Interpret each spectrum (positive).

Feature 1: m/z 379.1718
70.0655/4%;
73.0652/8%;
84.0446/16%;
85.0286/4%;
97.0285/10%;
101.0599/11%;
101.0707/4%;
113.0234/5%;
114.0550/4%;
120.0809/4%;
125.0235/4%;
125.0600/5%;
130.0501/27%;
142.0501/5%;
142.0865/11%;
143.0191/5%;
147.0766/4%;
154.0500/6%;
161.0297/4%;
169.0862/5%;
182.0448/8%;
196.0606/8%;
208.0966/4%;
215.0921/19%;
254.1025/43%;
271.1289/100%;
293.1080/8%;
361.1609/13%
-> Neutral losses: H2O to 361.1609. Tentative formulas, best first: C15H27N2O9+ 0.87. The first would be C15H26N2O9 as [M+H]+. If C15H27N2O9+: assigned ions: 361.1609 C15H25N2O8+, 271.1289 C12H19N2O5+, 254.1025 C12H16NO5+, 215.0921 C10H15O5+, 196.0606 C9H10NO4+, 182.0448 C8H8NO4+, 169.0862 C9H13O3+, 154.0500 C7H8NO3+, 147.0766 C5H11N2O3+, 143.0191 C2H7O7+, 142.0865 C7H12NO2+, 142.0501 C6H8NO3+, 130.0501 C5H8NO3+, 125.0600 C7H9O2+, 125.0235 C6H5O3+, 120.0809 C8H10N+, 114.0550 C5H8NO2+, 113.0234 C5H5O3+, 101.0707 C4H9N2O+, 101.0599 C5H9O2+, 97.0285 C5H5O2+, 85.0286 C4H5O2+, 84.0446 C4H6NO+, 73.0652 C4H9O+. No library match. Eluted at 2.8 min.

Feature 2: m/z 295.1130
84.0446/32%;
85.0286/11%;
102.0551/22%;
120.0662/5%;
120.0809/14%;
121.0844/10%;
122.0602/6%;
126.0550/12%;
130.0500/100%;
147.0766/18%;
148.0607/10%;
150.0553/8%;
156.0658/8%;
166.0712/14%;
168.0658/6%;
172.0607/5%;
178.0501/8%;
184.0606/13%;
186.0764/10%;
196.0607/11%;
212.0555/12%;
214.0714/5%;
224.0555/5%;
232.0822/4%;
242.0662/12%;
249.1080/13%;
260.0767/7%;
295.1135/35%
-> Ion formula probably C10H19N2O8+. Eluted at 2.9 min.
Peaks:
  84.0446 = C4H6NO+
  85.0286 = C4H5O2+
  102.0551 = C4H8NO2+
  120.0662 = C4H10NO3+
  120.0809 = C8H10N+
  122.0602 = C7H8NO+
  126.0550 = C6H8NO2+
  130.0500 = C5H8NO3+
  147.0766 = C5H11N2O3+
  148.0607 = C5H10NO4+
  150.0553 = C8H8NO2+
  156.0658 = C7H10NO3+
  166.0712 = C5H12NO5+
  168.0658 = C8H10NO3+
  172.0607 = C7H10NO4+
  178.0501 = C9H8NO3+
  184.0606 = C8H10NO4+
  186.0764 = C8H12NO4+
  196.0607 = C9H10NO4+
  212.0555 = C9H10NO5+
  214.0714 = C9H12NO5+
  224.0555 = C10H10NO5+
  232.0822 = C9H14NO6+
  242.0662 = C10H12NO6+
  249.1080 = C9H17N2O6+
  260.0767 = C10H14NO7+
  295.1135 = precursor

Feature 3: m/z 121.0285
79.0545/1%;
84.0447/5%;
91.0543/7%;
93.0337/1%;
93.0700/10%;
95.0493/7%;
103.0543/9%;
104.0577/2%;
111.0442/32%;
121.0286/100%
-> Composition C7H5O2+; not identified further. Eluted at 2.9 min.

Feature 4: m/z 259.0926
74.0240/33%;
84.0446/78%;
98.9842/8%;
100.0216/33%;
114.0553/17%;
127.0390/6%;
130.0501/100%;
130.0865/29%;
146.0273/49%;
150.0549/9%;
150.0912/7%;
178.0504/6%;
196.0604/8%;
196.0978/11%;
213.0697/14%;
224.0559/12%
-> Composition C10H15N2O6+; not identified further. A better scan would help confirm this. Eluted at 2.9 min.
Peaks:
  74.0240 = C2H4NO2+
  84.0446 = C4H6NO+
  114.0553 = C5H8NO2+
  127.0390 = C6H7O3+
  130.0501 = C5H8NO3+
  130.0865 = C6H12NO2+
  150.0549 = C8H8NO2+
  150.0912 = C9H12NO+
  178.0504 = C9H8NO3+
  196.0604 = C9H10NO4+
  224.0559 = C10H10NO5+

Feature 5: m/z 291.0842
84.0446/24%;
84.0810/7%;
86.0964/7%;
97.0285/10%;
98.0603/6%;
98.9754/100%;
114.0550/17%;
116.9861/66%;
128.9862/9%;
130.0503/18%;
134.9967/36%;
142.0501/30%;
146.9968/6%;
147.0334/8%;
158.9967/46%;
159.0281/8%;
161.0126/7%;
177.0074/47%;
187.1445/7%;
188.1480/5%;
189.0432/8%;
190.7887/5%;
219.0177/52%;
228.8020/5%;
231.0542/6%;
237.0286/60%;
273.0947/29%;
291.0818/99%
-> Fragments with one fitting formula: 142.0501 C6H8NO3+, 130.0503 C5H8NO3+, 114.0550 C5H8NO2+, 98.0603 C5H8NO+, 97.0285 C5H5O2+, 86.0964 C5H12N+, 84.0810 C5H10N+, 84.0446 C4H6NO+. No confident formula. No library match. Eluted at 2.9 min.

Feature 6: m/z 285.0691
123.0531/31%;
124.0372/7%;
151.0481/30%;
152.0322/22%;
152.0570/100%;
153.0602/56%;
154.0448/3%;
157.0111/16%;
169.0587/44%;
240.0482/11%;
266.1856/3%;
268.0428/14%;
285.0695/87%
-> Ion formula probably C9H14N2NaO7+. Eluted at 3.0 min.
Peaks:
  123.0531 = C4H8N2NaO+
  124.0372 = C4H7NNaO2+
  151.0481 = C5H8N2NaO2+
  152.0322 = C5H7NNaO3+
  157.0111 = C4H6NaO5+
  169.0587 = C5H10N2NaO3+
  240.0482 = C8H11NNaO6+
  268.0428 = C9H11NNaO7+
  285.0695 = precursor
Ranked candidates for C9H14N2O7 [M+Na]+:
  NC(=O)CCC(NC(=O)C(O)CC(=O)O)C(=O)O (in silico): 0.07
  NC(=O)CCC(NC(=O)CC(O)C(=O)O)C(=O)O (in silico): 0.03
  not listed: 0.90

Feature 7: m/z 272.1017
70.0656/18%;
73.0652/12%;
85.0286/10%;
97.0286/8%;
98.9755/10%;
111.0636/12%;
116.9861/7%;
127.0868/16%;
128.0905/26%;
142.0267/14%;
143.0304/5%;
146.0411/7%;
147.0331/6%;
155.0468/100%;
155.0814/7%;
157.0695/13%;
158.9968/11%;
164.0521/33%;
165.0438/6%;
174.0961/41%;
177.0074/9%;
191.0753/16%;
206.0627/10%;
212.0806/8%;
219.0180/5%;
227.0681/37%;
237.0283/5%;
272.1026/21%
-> Fragments with one fitting formula: 127.0868 C6H11N2O+, 97.0286 C5H5O2+, 85.0286 C4H5O2+, 73.0652 C4H9O+, 70.0656 C4H8N+. No confident formula. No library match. Eluted at 3.0 min.

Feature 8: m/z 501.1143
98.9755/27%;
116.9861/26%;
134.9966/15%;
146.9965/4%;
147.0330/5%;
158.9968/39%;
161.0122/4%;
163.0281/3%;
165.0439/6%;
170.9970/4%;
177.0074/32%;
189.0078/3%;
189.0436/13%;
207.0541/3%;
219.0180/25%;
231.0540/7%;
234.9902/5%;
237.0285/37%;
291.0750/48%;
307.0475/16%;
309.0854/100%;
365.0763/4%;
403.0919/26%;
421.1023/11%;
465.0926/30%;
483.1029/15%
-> Reads as metal adduct ion. Eluted at 3.0 min.

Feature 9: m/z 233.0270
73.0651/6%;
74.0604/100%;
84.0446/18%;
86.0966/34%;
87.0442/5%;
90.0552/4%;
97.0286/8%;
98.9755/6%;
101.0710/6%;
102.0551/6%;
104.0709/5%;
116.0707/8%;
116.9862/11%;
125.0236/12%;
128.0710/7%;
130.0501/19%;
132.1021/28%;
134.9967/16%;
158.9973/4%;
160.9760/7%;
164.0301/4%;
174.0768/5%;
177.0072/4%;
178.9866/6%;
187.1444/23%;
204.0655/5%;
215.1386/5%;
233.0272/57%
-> No confident formula. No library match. Eluted at 3.0 min.

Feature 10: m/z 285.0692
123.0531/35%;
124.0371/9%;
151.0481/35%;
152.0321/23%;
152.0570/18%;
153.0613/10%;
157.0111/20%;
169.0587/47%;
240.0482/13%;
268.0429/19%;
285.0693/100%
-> Ion formula probably C9H14N2NaO7+. Eluted at 3.1 min.
Peaks:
  123.0531 = C4H8N2NaO+
  124.0371 = C4H7NNaO2+
  151.0481 = C5H8N2NaO2+
  152.0321 = C5H7NNaO3+
  157.0111 = C4H6NaO5+
  169.0587 = C5H10N2NaO3+
  240.0482 = C8H11NNaO6+
  268.0429 = C9H11NNaO7+
  285.0693 = precursor
Ranked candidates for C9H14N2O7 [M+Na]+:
  NC(=O)CCC(NC(=O)C(O)CC(=O)O)C(=O)O (in silico): 0.09
  NC(=O)CCC(NC(=O)CC(O)C(=O)O)C(=O)O (in silico): 0.05
  not listed: 0.86

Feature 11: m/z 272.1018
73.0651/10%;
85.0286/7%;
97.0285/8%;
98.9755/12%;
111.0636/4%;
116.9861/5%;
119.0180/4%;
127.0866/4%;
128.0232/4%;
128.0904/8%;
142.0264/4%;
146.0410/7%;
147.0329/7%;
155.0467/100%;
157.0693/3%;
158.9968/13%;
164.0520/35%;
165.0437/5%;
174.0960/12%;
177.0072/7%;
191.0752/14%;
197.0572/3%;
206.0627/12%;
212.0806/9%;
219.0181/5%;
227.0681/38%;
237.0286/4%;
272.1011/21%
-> Fragments with one fitting formula: 97.0285 C5H5O2+, 85.0286 C4H5O2+, 73.0651 C4H9O+. No confident formula. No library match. Eluted at 3.1 min.

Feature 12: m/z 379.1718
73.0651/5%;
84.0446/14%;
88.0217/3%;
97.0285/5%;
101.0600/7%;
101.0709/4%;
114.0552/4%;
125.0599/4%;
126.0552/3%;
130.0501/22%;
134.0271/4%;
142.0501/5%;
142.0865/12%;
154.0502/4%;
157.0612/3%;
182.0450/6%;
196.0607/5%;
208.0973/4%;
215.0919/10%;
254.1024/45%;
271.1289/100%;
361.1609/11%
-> Ion formula probably C15H27N2O9+. A better scan would help confirm this. Eluted at 3.1 min.
Peaks:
  73.0651 = C4H9O+
  84.0446 = C4H6NO+
  97.0285 = C5H5O2+
  101.0600 = C5H9O2+
  130.0501 = C5H8NO3+
  142.0501 = C6H8NO3+
  142.0865 = C7H12NO2+
  182.0450 = C8H8NO4+
  196.0607 = C9H10NO4+
  208.0973 = C11H14NO3+
  215.0919 = C10H15O5+
  254.1024 = C12H16NO5+
  271.1289 = C12H19N2O5+
  361.1609 = C15H25N2O8+

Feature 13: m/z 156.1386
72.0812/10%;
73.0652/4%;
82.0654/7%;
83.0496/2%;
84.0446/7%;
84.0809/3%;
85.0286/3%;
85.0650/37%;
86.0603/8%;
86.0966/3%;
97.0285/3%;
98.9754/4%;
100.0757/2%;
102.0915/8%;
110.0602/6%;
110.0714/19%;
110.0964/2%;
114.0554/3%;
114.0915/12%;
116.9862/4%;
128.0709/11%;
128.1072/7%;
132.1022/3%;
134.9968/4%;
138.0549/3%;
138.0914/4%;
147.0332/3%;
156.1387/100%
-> Ion formula probably C9H18NO+. Eluted at 3.1 min.
Peaks:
  72.0812 = C4H10N+
  73.0652 = C4H9O+
  82.0654 = C5H8N+
  83.0496 = C5H7O+
  84.0446 = C4H6NO+
  84.0809 = C5H10N+
  85.0650 = C5H9O+
  86.0603 = C4H8NO+
  86.0966 = C5H12N+
  100.0757 = C5H10NO+
  102.0915 = C5H12NO+
  110.0964 = C7H12N+
  114.0915 = C6H12NO+
  128.1072 = C7H14NO+
  156.1387 = precursor

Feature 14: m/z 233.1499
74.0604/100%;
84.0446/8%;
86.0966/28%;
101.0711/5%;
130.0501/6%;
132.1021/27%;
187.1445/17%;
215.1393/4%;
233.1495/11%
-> Ion C10H21N2O4+, likely [M+H]+ of C10H20N2O4; structure open. Class: Carboxylic acids and derivatives. Eluted at 3.2 min.
Peaks:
  74.0604 = C3H8NO+
  84.0446 = C4H6NO+
  86.0966 = C5H12N+
  101.0711 = C4H9N2O+
  130.0501 = C5H8NO3+
  132.1021 = C6H14NO2+
  187.1445 = C9H19N2O2+
  215.1393 = C10H19N2O3+
  233.1495 = precursor
Ranked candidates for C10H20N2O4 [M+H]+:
  Threonylleucine, CC(C)CC(NC(=O)C(N)C(C)O)C(=O)O: 0.30
  Thr-Ile, CCC(C)C(NC(=O)C(N)C(C)O)C(=O)O: 0.10
  not listed: 0.60

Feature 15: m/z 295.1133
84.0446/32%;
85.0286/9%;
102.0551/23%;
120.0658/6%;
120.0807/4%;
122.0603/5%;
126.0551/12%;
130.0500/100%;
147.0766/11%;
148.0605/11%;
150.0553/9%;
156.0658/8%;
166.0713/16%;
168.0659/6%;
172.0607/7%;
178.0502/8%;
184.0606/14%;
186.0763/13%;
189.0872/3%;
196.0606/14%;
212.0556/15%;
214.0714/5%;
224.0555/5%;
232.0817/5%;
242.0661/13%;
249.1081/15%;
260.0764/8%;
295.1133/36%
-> Ion formula probably C10H19N2O8+. Eluted at 3.2 min.
Peaks:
  84.0446 = C4H6NO+
  85.0286 = C4H5O2+
  102.0551 = C4H8NO2+
  120.0658 = C4H10NO3+
  122.0603 = C7H8NO+
  126.0551 = C6H8NO2+
  130.0500 = C5H8NO3+
  147.0766 = C5H11N2O3+
  148.0605 = C5H10NO4+
  150.0553 = C8H8NO2+
  156.0658 = C7H10NO3+
  166.0713 = C5H12NO5+
  168.0659 = C8H10NO3+
  172.0607 = C7H10NO4+
  178.0502 = C9H8NO3+
  184.0606 = C8H10NO4+
  186.0763 = C8H12NO4+
  196.0606 = C9H10NO4+
  212.0556 = C9H10NO5+
  214.0714 = C9H12NO5+
  224.0555 = C10H10NO5+
  232.0817 = C9H14NO6+
  242.0661 = C10H12NO6+
  249.1081 = C9H17N2O6+
  260.0764 = C10H14NO7+
  295.1133 = precursor

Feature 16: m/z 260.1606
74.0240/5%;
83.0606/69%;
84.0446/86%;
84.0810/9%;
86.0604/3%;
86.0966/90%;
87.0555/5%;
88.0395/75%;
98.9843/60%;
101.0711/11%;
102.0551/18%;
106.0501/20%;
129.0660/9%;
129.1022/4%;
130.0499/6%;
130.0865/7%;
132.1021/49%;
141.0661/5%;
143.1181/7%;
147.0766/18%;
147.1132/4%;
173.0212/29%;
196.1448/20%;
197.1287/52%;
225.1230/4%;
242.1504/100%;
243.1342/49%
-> Tentatively Gln-Leu, CC(C)CC(NC(=O)C(N)CCC(N)=O)C(=O)O or a related isomer (C11H21N3O4, [M+H]+). Eluted at 3.3 min.
Peaks:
  74.0240 = C2H4NO2+
  83.0606 = C4H7N2+
  84.0446 = C4H6NO+
  84.0810 = C5H10N+
  86.0966 = C5H12N+
  87.0555 = C3H7N2O+
  88.0395 = C3H6NO2+
  101.0711 = C4H9N2O+
  102.0551 = C4H8NO2+
  106.0501 = C3H8NO3+
  129.0660 = C5H9N2O2+
  129.1022 = C6H13N2O+
  130.0499 = C5H8NO3+
  130.0865 = C6H12NO2+
  132.1021 = C6H14NO2+
  141.0661 = C6H9N2O2+
  143.1181 = C7H15N2O+
  147.0766 = C5H11N2O3+
  196.1448 = C10H18N3O+
  197.1287 = C10H17N2O2+
  225.1230 = C11H17N2O3+
  242.1504 = C11H20N3O3+
  243.1342 = C11H19N2O4+
Ranked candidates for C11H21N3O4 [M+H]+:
  Gln-Leu, CC(C)CC(NC(=O)C(N)CCC(N)=O)C(=O)O: 0.51
  Gln-Ile, CCC(C)C(NC(=O)C(N)CCC(N)=O)C(=O)O: 0.05
  not listed: 0.44

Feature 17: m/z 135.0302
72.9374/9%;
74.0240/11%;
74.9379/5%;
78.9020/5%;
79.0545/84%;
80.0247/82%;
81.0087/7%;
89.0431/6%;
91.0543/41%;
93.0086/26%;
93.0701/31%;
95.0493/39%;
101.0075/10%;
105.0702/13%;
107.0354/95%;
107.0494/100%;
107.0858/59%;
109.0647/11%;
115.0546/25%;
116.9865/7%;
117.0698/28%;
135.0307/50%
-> Composition C5H3N4O+; not identified further. A better scan would help confirm this. Eluted at 3.3 min.

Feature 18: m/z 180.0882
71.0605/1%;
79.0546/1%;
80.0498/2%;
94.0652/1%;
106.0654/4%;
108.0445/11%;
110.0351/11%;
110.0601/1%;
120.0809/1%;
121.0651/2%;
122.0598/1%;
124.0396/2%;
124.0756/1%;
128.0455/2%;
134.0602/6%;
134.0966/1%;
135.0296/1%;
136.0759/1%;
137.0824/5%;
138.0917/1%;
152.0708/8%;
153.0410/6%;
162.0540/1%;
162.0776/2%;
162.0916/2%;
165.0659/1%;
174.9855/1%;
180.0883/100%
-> Tentatively CN(C)c1nc2nc[nH]c2c(=O)[nH]1 or a related isomer (C7H9N5O, [M+H]+). Eluted at 3.4 min.

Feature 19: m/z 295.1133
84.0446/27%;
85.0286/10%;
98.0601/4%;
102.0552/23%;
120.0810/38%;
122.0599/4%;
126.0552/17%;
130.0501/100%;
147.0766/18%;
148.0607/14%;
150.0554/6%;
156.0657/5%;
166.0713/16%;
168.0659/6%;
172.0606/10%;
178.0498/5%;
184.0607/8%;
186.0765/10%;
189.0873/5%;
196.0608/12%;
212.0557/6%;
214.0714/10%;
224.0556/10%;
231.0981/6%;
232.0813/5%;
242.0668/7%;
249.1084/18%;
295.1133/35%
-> Ion formula probably C10H19N2O8+. Eluted at 3.4 min.
Peaks:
  84.0446 = C4H6NO+
  85.0286 = C4H5O2+
  98.0601 = C5H8NO+
  102.0552 = C4H8NO2+
  120.0810 = C8H10N+
  122.0599 = C7H8NO+
  126.0552 = C6H8NO2+
  130.0501 = C5H8NO3+
  147.0766 = C5H11N2O3+
  148.0607 = C5H10NO4+
  150.0554 = C8H8NO2+
  156.0657 = C7H10NO3+
  166.0713 = C5H12NO5+
  168.0659 = C8H10NO3+
  172.0606 = C7H10NO4+
  178.0498 = C9H8NO3+
  184.0607 = C8H10NO4+
  186.0765 = C8H12NO4+
  189.0873 = C7H13N2O4+
  196.0608 = C9H10NO4+
  212.0557 = C9H10NO5+
  214.0714 = C9H12NO5+
  224.0556 = C10H10NO5+
  231.0981 = C9H15N2O5+
  232.0813 = C9H14NO6+
  242.0668 = C10H12NO6+
  249.1084 = C9H17N2O6+
  295.1133 = precursor

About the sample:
Source: Solanum lycopersicum
Instrument: Q Exactive
Study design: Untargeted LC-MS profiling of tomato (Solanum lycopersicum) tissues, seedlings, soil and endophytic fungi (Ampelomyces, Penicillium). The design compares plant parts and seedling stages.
Material: Skin
Method: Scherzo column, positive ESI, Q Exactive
Extract: methanol-water (1:1)
Dataset: Tomato Endophyte Positive Mode
Accession: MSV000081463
